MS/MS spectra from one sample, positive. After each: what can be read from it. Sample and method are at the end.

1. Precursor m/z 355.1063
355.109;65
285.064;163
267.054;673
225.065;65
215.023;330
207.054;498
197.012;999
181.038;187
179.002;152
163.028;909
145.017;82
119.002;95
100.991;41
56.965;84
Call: Likely metal adduct ion. Eluted at 205 s.

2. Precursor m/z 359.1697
327.123;99
253.086;73
245.138;238 [C12H21O5+]
227.128;336 [C12H19O4+]
189.112;762 [C9H17O4+]
189.076;115 [C8H13O5+]
171.102;143 [C9H15O3+]
171.065;80 [C8H11O4+]
153.091;83 [C9H13O2+]
143.107;61 [C8H15O2+]
135.080;104 [C9H11O+]
125.096;999
115.039;535 [C5H7O3+]
107.086;216 [C8H11+]
97.101;826 [C7H13+]
87.044;837 [C4H7O2+]
83.086;242 [C6H11+]
81.070;90 [C6H9+]
79.054;75 [C6H7+]
69.034;73 [C4H5O+]
67.055;97 [C5H7+]
55.054;195 [C4H7+]
Call: Ion formula probably C17H27O8+. Eluted at 224 s.

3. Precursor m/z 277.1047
277.105;999 [C13H18NaO5+ (precursor)]
259.169;239
241.159;136
219.138;156
201.127;273
191.106;144 [C12H15O2+ (loss of CH3NaO3)]
159.117;223 [C12H15+]
157.101;142 [C12H13+]
149.096;271 [C10H13O+]
137.096;164 [C9H13O+]
135.080;320 [C9H11O+]
125.096;249
123.081;245 [C8H11O+]
121.065;139 [C8H9O+]
119.086;159 [C9H11+]
109.065;232 [C7H9O+]
107.085;216 [C8H11+]
105.070;142 [C8H9+]
99.080;145 [C6H11O+]
99.044;192 [C5H7O2+]
95.086;193 [C7H11+]
93.070;181 [C7H9+]
Call: Ion formula probably C13H18NaO5+. Eluted at 199 s.

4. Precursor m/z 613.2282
417.155;270 [C22H25O8+]
387.143;118 [C21H23O7+]
385.129;48 [C21H21O7+]
235.097;73 [C13H15O4+]
233.082;85 [C13H13O4+]
205.087;60 [C12H13O3+]
184.074;95
181.050;289 [C9H9O4+]
173.060;250 [C11H9O2+]
168.074;59
167.070;999 [C9H11O3+]
145.065;54 [C10H9O+]
137.060;134 [C8H9O2+]
89.060;51 [C4H9O2+]
81.034;44 [C5H5O+]
Call: Ion formula probably C32H37O12+. Eluted at 218 s.

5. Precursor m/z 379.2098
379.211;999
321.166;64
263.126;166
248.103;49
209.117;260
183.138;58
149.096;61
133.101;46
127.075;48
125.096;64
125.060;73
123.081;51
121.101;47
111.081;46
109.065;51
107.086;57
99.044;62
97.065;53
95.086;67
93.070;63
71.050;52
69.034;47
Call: By mass alone: 149.096 C10H13O+, 133.101 C10H13+, 127.075 C7H11O2+, 125.060 C7H9O2+, 123.081 C8H11O+, 111.081 C7H11O+, 109.065 C7H9O+, 107.086 C8H11+, 99.044 C5H7O2+, 97.065 C6H9O+, 95.086 C7H11+, 93.070 C7H9+, 71.050 C4H7O+, 69.034 C4H5O+. No formula scored well. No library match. Eluted at 221 s.

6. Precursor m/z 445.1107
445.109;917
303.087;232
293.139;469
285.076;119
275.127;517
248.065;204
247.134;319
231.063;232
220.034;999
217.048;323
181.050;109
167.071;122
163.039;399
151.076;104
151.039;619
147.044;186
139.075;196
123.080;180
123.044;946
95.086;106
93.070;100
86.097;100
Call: By mass alone: 167.071 C9H11O3+, 151.076 C9H11O2+, 123.080 C8H11O+, 123.044 C7H7O2+, 95.086 C7H11+, 93.070 C7H9+, 86.097 C5H12N+. No formula scored well. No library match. Eluted at 200 s.

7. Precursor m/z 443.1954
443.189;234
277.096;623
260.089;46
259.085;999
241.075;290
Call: Formula candidates: C19H31N4O6S+, score 0.14. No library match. Eluted at 222 s.

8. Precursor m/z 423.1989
423.199;999 [C20H32NaO8+ (precursor)]
405.186;164
319.201;44
267.120;98 [C12H20NaO5+]
251.126;69 [C12H20NaO4+]
229.075;56
223.095;71
181.050;46 [C9H9O4+]
167.070;25 [C9H11O3+]
165.090;24
163.074;67 [C8H12NaO2+]
153.091;24 [C9H13O2+]
151.075;25 [C9H11O2+]
149.097;43 [C10H13O+]
125.097;46
123.042;110 [C5H8NaO2+]
109.065;27 [C7H9O+]
99.044;63 [C5H7O2+]
95.086;28 [C7H11+]
95.049;45 [C6H7O+]
87.044;24 [C4H7O2+]
81.070;26 [C6H9+]
Call: C20H32NaO8+; most likely C20H32O8 as [M+Na]+. No structure assigned. Eluted at 208 s.

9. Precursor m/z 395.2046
395.205;999 [C19H32NaO7+ (precursor)]
377.192;110 [C19H30NaO6+ (loss of H2O)]
335.184;94 [C17H28NaO5+ (loss of C2H4O2)]
335.147;55 [C16H24NaO6+ (loss of C3H8O)]
333.204;55 [C18H30NaO4+ (loss of CH2O3)]
209.117;49 [C12H17O3+]
193.122;76 [C12H17O2+]
153.091;50 [C9H13O2+]
151.075;51 [C9H11O2+]
149.096;52 [C10H13O+]
135.081;51 [C9H11O+]
125.096;216
123.081;54 [C8H11O+]
109.101;49 [C8H13+]
109.065;82 [C7H9O+]
107.086;60 [C8H11+]
105.070;56 [C8H9+]
99.044;88 [C5H7O2+]
95.086;51 [C7H11+]
95.049;55 [C6H7O+]
93.070;57 [C7H9+]
69.034;63 [C4H5O+]
Call: Ion formula probably C19H32NaO7+. Another ion of the same compound would help confirm this. Eluted at 222 s.

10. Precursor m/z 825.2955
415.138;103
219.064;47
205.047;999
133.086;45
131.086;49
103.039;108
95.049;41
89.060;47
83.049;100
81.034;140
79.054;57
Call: By mass alone: 103.039 C4H7O3+, 83.049 C5H7O+, 81.034 C5H5O+, 79.054 C6H7+. No formula scored well. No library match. Eluted at 202 s.

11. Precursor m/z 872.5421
177.112;87 [C8H17O4+ (*CCOCCOCCOCCO)]
133.086;480 [C6H13O3+ (*CCOCCOCCO)]
131.070;56 [C6H11O3+]
89.060;999 [C4H9O2+ (*CCOCCO)]
87.044;210 [C4H7O2+]
Call: [M+NH4]+ of C38H78O20, probably OCCOCCOCCOCCOCCOCCOCCOCCOCCOCCOCCOCCOCCOCCOCCOCCOCCOCCOCCO. Eluted at 203 s.
Ranked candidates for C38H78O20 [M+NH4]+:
  OCCOCCOCCOCCOCCOCCOCCOCCOCCOCCOCCOCCOCCOCCOCCOCCOCCOCCOCCO: 73%
  not listed: 27%

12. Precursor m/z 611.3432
611.346;370 [C33H47N4O7+ (precursor)]
486.260;203 [C26H36N3O6+]
471.270;67
470.265;472 [C26H36N3O5+]
346.185;98
345.181;999 [C19H25N2O4+]
285.160;46 [C17H21N2O2+]
184.073;152 [C9H12O4+•]
181.049;43 [C9H9O4+]
180.102;127 [C10H14NO2+]
178.087;42 [C10H12NO2+]
166.086;209 [C9H12NO2+]
142.086;103 [C7H12NO2+]
126.091;67 [C7H12NO+]
124.076;168 [C7H10NO+]
89.060;43
83.086;61 [C6H11+]
55.055;45 [C4H7+]
Call: C33H47N4O7+; most likely C33H46N4O7 as [M+H]+. No structure assigned. Likely class: Tetrapyrroles and derivatives. Eluted at 207 s.
Ranked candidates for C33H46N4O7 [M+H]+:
  CCC1C(C=C2NC(Cc3[nH]c(CC4NC(=O)C(C(C)O)=C4C)c(C)c3CCC(=O)O)=C(CCC(=O)O)C2C)NC(=O)C1C: 9%
  CCC1C(CC2=NC(Cc3[nH]c(CC4NC(=O)C(CCO)=C4C)c(C)c3CCC(=O)O)C(CCC(=O)O)=C2C)NC(=O)C1C (in silico): 7%
  CCC1=C(C)C(Cc2[nH]c(Cc3[nH]c(CC4NC(=O)C(C)C4CCO)c(C)c3CCC(=O)O)c(CCC(=O)O)c2C)NC1=O (in silico): 4%
  not listed: 80%

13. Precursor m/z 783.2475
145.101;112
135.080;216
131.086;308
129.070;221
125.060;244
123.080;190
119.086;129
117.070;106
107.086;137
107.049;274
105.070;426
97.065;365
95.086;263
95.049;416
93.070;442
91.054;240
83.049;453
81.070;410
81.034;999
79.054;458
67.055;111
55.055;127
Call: By mass alone: 145.101 C11H13+, 135.080 C9H11O+, 131.086 C10H11+, 129.070 C10H9+, 125.060 C7H9O2+, 123.080 C8H11O+, 119.086 C9H11+, 117.070 C9H9+, 107.086 C8H11+, 107.049 C7H7O+, 105.070 C8H9+, 97.065 C6H9O+, 95.086 C7H11+, 95.049 C6H7O+, 93.070 C7H9+, 91.054 C7H7+, 83.049 C5H7O+, 81.070 C6H9+, 81.034 C5H5O+, 79.054 C6H7+, 67.055 C5H7+, 55.055 C4H7+. No formula scored well. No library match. Eluted at 226 s.

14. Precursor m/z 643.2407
417.154;310 [C22H25O8+]
387.145;47 [C21H23O7+]
233.081;106 [C13H13O4+]
191.071;82 [C11H11O3+]
184.074;145 [C9H12O4+•]
181.050;341 [C9H9O4+]
173.060;143 [C11H9O2+]
167.070;999 [C9H11O3+]
107.086;41 [C8H11+]
93.070;41 [C7H9+]
83.049;92 [C5H7O+]
81.070;43 [C6H9+]
81.034;172 [C5H5O+]
79.054;103 [C6H7+]
Call: Ion formula probably C33H39O13+. This scan alone may not settle the call. Eluted at 216 s.

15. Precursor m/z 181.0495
181.050;999 [C9H9O4+ (precursor)]
171.065;245
164.070;88
163.076;68
136.076;74
135.081;119
125.060;47 [C7H9O2+ (loss of C2O2)]
121.101;73
121.065;58
111.044;51 [C6H7O2+ (loss of C3H2O2)]
110.036;53 [C6H6O2+•]
107.086;45
99.044;53 [C5H7O2+ (loss of C4H2O2)]
97.065;55 [C6H9O+ (loss of C3O3)]
95.049;60 [C6H7O+ (loss of C3H2O3)]
93.070;61 [C7H9+ (loss of C2O4)]
93.034;32 [C6H5O+ (loss of C3H4O3)]
85.029;76 [C4H5O2+ (loss of C5H4O2)]
82.041;34
79.054;30 [C6H7+]
67.055;47 [C5H7+]
65.039;92 [C5H5+]
Call: Tentatively Syringic acid, COc1cc(C(=O)O)cc(OC)c1O (C9H10O5, [M+H-H2O]+). Eluted at 219 s.
Ranked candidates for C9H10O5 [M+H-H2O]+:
  Syringic acid, COc1cc(C(=O)O)cc(OC)c1O: 55%
  3-Hydroxy-4,5-dimethoxybenzoic acid, COc1cc(C(=O)O)cc(O)c1OC: 5%
  not listed: 40%

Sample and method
Species: Homo sapiens
Acquired on: Q Exactive
Study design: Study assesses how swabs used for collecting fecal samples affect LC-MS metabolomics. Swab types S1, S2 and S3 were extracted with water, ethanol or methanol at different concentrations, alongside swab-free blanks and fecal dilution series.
Swab type: S3
Material: feces
Method: C18 RP-UHPLC Q Exactive positive
Extract: 90% ethanol
Dataset: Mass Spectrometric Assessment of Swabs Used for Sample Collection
Keywords: Swab, metabolomics, GNPS, feces
MassIVE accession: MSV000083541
